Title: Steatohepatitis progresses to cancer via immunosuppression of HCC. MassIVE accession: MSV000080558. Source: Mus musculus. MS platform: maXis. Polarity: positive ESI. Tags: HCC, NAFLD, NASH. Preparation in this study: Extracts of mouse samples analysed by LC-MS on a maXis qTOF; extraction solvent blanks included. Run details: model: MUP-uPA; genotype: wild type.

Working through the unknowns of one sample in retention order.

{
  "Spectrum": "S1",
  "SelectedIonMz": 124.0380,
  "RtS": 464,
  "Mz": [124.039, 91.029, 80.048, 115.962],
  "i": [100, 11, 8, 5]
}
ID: Best ion formula, uncertain: C6H6NO2+. A better scan would help confirm this.

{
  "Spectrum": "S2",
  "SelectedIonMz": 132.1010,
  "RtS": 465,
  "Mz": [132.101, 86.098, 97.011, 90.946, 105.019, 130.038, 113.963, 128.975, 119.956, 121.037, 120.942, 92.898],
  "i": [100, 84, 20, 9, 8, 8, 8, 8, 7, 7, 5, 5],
  "ann": ["C6H14NO2+ precursor", "C5H12N+ (CH2O2 lost)", "", "", "", "", "", "", "", "", "", ""]
}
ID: Tentatively Leucine, CC(C)CC(N)C(=O)O or a related isomer (C6H13NO2, [M+H]+).
Chance of each structure for C6H13NO2 [M+H]+: 0.52 Leucine, CC(C)CC(N)C(=O)O; 0.48 something else

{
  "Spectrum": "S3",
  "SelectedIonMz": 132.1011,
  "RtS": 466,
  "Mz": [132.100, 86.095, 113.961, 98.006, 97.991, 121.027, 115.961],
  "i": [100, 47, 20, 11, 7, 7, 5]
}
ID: C6H14NO2+; most likely C6H13NO2 as [M+H]+. No structure assigned.

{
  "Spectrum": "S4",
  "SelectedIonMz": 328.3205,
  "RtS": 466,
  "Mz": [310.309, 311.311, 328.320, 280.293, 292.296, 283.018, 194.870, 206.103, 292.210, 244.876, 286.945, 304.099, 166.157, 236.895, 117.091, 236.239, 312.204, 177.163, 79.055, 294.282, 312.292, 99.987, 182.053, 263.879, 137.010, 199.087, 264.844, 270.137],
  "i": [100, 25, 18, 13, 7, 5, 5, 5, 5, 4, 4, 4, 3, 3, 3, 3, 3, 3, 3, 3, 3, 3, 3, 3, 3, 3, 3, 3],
  "ann": ["C20H40NO+ (H2O lost)", "", "C20H42NO2+ precursor", "", "", "", "", "", "", "", "", "", "", "", "", "", "", "", "", "", "", "", "", "", "", "", "", ""]
}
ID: C20H42NO2+; most likely C20H41NO2 as [M+H]+. No structure assigned.

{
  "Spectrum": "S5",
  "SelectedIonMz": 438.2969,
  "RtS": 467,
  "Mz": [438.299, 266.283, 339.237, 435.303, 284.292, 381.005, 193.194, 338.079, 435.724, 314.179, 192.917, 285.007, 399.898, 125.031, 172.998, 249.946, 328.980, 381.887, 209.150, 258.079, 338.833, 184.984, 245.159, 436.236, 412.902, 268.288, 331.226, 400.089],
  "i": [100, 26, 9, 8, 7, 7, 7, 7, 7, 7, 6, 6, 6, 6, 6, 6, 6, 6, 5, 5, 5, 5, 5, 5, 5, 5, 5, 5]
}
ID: Ion formula C21H45NO6P+; adduct and structure open. A better scan would help confirm this.

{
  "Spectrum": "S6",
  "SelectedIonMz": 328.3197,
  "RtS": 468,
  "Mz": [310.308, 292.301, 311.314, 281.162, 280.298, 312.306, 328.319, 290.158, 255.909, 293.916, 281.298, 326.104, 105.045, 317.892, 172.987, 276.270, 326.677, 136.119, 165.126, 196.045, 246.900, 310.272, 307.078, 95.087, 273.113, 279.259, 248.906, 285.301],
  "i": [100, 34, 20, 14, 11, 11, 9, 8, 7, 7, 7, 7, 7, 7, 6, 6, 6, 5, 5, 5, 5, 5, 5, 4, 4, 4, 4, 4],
  "ann": ["C20H40NO+ (H2O lost)", "C20H38N+ (2 H2O lost)", "", "", "C19H38N+ (CH4O2 lost)", "", "C20H42NO2+ precursor", "", "", "", "", "", "", "", "", "C19H34N+ (CH8O2 lost)", "", "", "C11H17O+", "", "", "", "", "C7H11+", "", "", "", ""]
}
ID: C20H42NO2+; most likely C20H41NO2 as [M+H]+. No structure assigned.

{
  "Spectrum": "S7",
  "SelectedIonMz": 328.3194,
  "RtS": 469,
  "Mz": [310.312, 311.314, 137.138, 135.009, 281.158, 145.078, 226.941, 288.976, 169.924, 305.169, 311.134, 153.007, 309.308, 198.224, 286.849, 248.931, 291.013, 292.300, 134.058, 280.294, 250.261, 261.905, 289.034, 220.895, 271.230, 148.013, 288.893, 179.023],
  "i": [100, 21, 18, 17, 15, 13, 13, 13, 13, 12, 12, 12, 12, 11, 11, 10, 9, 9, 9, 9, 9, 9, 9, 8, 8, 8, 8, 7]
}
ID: Best ion formula, uncertain: C20H42NO2+. Much of the strong signal is not assigned to this ion.

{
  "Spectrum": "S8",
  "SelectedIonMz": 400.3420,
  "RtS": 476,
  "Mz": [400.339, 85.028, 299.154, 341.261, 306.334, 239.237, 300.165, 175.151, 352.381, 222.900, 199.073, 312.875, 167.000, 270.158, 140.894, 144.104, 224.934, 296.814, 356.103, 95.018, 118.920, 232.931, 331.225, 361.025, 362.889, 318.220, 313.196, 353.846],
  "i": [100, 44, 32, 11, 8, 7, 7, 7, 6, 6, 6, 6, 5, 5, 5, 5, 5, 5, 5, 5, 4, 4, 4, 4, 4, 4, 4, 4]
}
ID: Best ion formula, uncertain: C23H46NO4+.

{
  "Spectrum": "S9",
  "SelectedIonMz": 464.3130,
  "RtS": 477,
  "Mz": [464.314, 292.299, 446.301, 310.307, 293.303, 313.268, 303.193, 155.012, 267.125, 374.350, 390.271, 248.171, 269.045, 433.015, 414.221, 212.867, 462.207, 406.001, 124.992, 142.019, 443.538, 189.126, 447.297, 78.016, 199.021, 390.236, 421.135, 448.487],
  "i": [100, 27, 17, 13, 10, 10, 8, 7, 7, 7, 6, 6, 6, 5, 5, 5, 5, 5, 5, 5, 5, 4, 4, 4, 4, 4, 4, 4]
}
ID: Ion formula C23H47NO6P+; adduct and structure open. A better scan would help confirm this.

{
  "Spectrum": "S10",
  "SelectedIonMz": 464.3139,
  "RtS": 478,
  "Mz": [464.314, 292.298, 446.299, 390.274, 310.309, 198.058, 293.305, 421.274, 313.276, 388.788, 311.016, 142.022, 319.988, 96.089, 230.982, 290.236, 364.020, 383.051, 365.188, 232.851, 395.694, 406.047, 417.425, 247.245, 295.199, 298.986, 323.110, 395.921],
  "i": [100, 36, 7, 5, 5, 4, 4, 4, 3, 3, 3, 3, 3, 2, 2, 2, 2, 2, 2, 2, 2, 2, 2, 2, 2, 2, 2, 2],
  "ann": ["C23H47NO6P+ precursor", "C20H38N+", "C23H45NO5P+ (H2O lost)", "C20H41NO4P+ (C3H6O2 lost)", "C20H40NO+", "", "", "C21H42O6P+ (C2H5N lost)", "", "", "", "", "", "", "", "", "", "", "", "", "", "", "", "", "", "", "", ""]
}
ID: Tentatively the lipid LPE O-18:2 (C23H46NO6P, [M+H]+).

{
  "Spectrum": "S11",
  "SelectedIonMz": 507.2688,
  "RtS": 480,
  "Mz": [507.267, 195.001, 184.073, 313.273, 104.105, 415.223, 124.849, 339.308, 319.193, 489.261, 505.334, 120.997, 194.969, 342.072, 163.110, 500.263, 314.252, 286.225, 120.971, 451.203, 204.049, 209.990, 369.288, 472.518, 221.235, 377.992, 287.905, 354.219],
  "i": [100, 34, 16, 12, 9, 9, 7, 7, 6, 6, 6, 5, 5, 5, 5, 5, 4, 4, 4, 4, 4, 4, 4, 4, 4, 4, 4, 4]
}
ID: Mass differences fit H2O to 489.261, C4H8 to 451.203. Low-mass fragments fit 104.105 C5H14NO+. Possible markers: 104.105 (choline).

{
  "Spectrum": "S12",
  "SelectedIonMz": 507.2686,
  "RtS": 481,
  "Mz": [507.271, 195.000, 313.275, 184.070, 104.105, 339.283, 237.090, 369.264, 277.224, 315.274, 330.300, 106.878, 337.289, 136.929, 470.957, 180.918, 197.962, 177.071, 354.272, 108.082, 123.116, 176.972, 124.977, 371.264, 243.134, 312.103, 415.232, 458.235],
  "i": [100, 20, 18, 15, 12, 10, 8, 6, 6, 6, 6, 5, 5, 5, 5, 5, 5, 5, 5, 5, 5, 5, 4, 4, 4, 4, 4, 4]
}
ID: Low-mass fragments fit 108.082 C7H10N+, 104.105 C5H14NO+. Possible markers: 104.105 (choline).

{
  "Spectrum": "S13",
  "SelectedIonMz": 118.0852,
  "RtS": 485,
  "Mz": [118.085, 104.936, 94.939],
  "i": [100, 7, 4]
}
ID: Best ion formula, uncertain: C5H12NO2+.

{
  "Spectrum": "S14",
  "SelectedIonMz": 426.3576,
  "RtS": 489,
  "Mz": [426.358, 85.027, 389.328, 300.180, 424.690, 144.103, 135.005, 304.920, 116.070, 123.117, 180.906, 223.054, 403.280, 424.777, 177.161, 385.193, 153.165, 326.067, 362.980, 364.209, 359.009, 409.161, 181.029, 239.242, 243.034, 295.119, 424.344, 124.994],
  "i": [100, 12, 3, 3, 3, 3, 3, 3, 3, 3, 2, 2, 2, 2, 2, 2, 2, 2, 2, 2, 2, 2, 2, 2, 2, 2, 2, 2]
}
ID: Best ion formula, uncertain: C25H48NO4+.

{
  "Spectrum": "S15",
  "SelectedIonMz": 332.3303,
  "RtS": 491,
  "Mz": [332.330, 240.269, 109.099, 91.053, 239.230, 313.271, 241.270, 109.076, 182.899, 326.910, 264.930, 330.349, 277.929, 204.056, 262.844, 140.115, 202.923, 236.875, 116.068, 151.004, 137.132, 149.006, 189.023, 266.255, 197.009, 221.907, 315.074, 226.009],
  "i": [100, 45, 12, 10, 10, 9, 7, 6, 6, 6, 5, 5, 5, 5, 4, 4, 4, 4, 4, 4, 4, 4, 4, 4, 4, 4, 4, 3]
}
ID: Tentatively Benzyl-dimethyl-tetradecylammonium, CCCCCCCCCCCCCC[N+](C)(C)Cc1ccccc1 or a related isomer (C23H42N, [M]+).

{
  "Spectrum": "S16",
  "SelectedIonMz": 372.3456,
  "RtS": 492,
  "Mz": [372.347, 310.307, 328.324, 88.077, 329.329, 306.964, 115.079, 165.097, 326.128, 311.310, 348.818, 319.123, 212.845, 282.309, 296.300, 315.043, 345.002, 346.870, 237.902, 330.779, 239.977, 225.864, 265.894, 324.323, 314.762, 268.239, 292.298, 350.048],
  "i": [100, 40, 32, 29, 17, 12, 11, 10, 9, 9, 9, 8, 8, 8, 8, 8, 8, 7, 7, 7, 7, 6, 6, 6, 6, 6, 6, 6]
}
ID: Ion formula C22H46NO3+; adduct and structure open. A better scan would help confirm this.

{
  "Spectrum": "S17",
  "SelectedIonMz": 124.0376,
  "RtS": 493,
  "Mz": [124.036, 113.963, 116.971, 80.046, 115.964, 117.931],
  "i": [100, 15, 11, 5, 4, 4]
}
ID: Best ion formula, uncertain: C4H7NNaO2+. A better scan would help confirm this.

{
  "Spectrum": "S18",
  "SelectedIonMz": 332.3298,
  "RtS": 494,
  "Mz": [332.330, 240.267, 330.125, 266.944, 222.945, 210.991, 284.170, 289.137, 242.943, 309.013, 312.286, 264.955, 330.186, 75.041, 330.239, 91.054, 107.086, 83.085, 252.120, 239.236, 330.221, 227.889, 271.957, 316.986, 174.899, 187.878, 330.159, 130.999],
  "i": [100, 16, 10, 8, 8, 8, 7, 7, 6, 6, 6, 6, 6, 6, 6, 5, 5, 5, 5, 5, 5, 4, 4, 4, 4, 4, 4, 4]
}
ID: Tentatively Benzyl-dimethyl-tetradecylammonium, CCCCCCCCCCCCCC[N+](C)(C)Cc1ccccc1 or a related isomer (C23H42N, [M]+).

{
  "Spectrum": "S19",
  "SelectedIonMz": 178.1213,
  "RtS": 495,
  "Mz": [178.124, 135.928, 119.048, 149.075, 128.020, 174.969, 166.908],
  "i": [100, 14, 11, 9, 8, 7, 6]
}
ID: Ion formula C11H16NO+; adduct and structure open. A better scan would help confirm this.
